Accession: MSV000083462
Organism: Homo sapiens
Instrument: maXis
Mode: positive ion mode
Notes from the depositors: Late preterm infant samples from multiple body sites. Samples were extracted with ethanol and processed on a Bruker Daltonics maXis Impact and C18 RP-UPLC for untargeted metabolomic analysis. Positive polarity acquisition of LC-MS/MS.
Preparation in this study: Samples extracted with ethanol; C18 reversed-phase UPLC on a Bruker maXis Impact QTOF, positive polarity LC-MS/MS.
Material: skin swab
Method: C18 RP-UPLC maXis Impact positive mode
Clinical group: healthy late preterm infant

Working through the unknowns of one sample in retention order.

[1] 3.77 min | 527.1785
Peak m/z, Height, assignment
140.0476, 373, 
153.0538, 1213, C8H9O3+
154.0585, 392, 
155.0711, 377, 
181.0497, 10000, C9H9O4+
182.0522, 721, 
185.0803, 2327, C9H13O4+
186.0860, 421, 
199.0613, 557, C9H11O5+
229.0750, 354, 
247.0867, 884, 
325.0908, 609, C15H17O8+
525.1907, 794, 
525.2686, 323, 
Call: [M+H]+ of C24H30O13; a weak lead is COc1cc(C(=O)OCC2OC(Oc3cc(OC)c(OC)c(OC)c3)C(O)C(O)C2O)cc(OC)c1O or something close to it. Likely class: Tannins.
Chance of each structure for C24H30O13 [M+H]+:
COc1cc(C(=O)OCC2OC(Oc3cc(OC)c(OC)c(OC)c3)C(O)C(O)C2O)cc(OC)c1O: 0.12
COc1cc(OC)c(OC2OC(COC(=O)c3cc(OC)c(O)c(OC)c3)C(O)C(O)C2O)c(OC)c1 (in silico): 0.04
none of these: 0.84

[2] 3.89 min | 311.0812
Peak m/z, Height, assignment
92.0506, 2069, C6H6N+ (*c1ccc(N)cc1)
105.0345, 587, C7H5O+
108.0448, 3616, C6H6NO+
127.0509, 338, 
141.0534, 461, 
149.0607, 1171, C9H9O2+ (loss of C3H6N4O2S)
154.0606, 968, C6H8N3O2+ (*Nc1cc(OC)nc(OC)n1)
155.0682, 900, 
156.0112, 3560, C6H6NO2S+ (*S(=O)(=O)c1ccc(N)cc1)
156.0770, 10000, C6H10N3O2+ (*Nc1cc(OC)nc(OC)n1)
157.0125, 381, 
157.0795, 661, 
173.0584, 945, 
218.0241, 604, C6H8N3O4S+ (*S(=O)(=O)Nc1cc(OC)nc(OC)n1)
230.0793, 424, 
245.1046, 1165, C12H13N4O2+ (loss of H2O2S)
311.0807, 1771, C12H15N4O4S+ (precursor)
Call: [M+H]+ of C12H14N4O4S, probably Sulfadimethoxine, COc1cc(NS(=O)(=O)c2ccc(N)cc2)nc(OC)n1. Likely class: Benzene and substituted derivatives.
Chance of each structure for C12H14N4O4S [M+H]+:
Sulfadimethoxine, COc1cc(NS(=O)(=O)c2ccc(N)cc2)nc(OC)n1: 0.78
sulphamoprine, COc1cc(OC)nc(NS(=O)(=O)c2ccc(N)cc2)n1: 0.09
Sulfadoxine, COc1ncnc(NS(=O)(=O)c2ccc(N)cc2)c1OC: 0.05
none of these: 0.08

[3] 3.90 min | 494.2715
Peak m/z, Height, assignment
89.0605, 1004, C4H9O2+
102.0679, 481, 
133.0875, 1598, C6H13O3+
155.0994, 459, 
177.1121, 1117, C8H17O4+
283.0227, 346, 
285.0636, 394, C12H13O8+
315.2325, 515, 
337.1000, 403, 
491.2596, 1862, 
491.7603, 714, 
492.2603, 385, 
494.2718, 10000, C24H41NNaO8+ (precursor)
Call: Best ion formula, uncertain: C24H41NNaO8+. This ion alone may not settle the call.

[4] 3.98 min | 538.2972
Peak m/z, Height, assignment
89.0609, 1020, C4H9O2+
102.0675, 523, 
133.0849, 2058, C6H13O3+
144.0759, 641, 
149.0603, 390, C9H9O2+
166.0909, 349, 
177.1105, 690, C8H17O4+
225.1113, 360, 
243.1112, 307, 
247.0943, 349, 
277.0937, 432, C11H17O8+
333.0659, 322, 
337.1078, 1827, 
477.2444, 629, C24H38NaO8+ (loss of C2H7NO)
535.2867, 1714, 
535.7938, 679, 
536.2928, 709, 
538.2990, 10000, C26H45NNaO9+ (precursor)
Call: Best ion formula, uncertain: C26H45NNaO9+. This ion alone may not settle the call.

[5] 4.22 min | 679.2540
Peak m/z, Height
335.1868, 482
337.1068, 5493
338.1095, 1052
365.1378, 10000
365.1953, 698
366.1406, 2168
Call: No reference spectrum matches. Candidate ion formulas, none certain: C40H39O10+ (97% of fragment height).

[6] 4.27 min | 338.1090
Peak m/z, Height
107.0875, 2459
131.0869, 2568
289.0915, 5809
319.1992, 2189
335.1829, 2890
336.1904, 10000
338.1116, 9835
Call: Best ion formula, uncertain: C18H18NaO5+. What was isolated is the M+1 isotope of that ion.

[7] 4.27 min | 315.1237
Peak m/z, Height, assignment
105.0339, 3040, C7H5O+
149.0601, 10000, C9H9O2+ (loss of C9H10O3)
150.0635, 1041, 
Call: [M+H]+ of C18H18O5; best candidate, uncertain: Diethylene glycol dibenzoate, O=C(OCCOCCOC(=O)c1ccccc1)c1ccccc1.
Chance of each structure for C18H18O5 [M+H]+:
Diethylene glycol dibenzoate, O=C(OCCOCCOC(=O)c1ccccc1)c1ccccc1: 0.56
none of these: 0.44

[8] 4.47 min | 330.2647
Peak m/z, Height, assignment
105.0346, 1760, C7H5O+
144.1378, 1169, C8H18NO+ (loss of C10H18O3)
149.0601, 10000, C9H9O2+ (loss of C9H27NO2)
150.0649, 478, 
184.1351, 836, C10H18NO2+ (loss of C8H18O2)
209.1186, 411, 
Call: Best ion formula, uncertain: C18H36NO4+.
